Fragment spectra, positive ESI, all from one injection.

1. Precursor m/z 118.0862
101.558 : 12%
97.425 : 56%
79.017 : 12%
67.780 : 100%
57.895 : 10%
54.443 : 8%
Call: Ion formula probably C5H12NO2+. This scan alone may not settle the call. Much of the strong signal is not assigned to this ion. tR 10.7 min. Energy setting: 30.

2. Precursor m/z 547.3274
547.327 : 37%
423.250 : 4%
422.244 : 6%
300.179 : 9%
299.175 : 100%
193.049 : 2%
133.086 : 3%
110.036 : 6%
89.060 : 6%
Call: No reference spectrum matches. Ranked ion formulas (unconfirmed): C32H43N4O4+ (score 0.20, explains 94%). Small ions: 89.060 C4H9O2+. tR 10.7 min. Energy setting: 30.

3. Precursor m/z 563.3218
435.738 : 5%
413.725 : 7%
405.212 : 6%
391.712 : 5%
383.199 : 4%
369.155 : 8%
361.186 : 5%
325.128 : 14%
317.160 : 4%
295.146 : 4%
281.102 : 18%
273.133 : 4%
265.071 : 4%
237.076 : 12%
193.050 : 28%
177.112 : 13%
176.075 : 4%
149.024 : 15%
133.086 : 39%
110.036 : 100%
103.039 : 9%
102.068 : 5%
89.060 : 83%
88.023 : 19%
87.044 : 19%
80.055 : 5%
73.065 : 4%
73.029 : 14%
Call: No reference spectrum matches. Ranked ion formulas (unconfirmed): C31H47O9+ (score 0.81, explains 83%). Under C31H47O9+: assigned ions: 405.212 C19H33O9+, 369.155 C18H25O8+, 361.186 C17H29O8+, 325.128 C16H21O7+, 317.160 C15H25O7+, 281.102 C14H17O6+, 237.076 C12H13O5+, 193.050 C10H9O4+, 149.024 C8H5O3+, 103.039 C4H7O3+, 87.044 C4H7O2+, 73.065 C4H9O+, 73.029 C3H5O2+. tR 10.7 min. Energy setting: 30.

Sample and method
MS platform: Thermo Scientific Q Exactive Plus
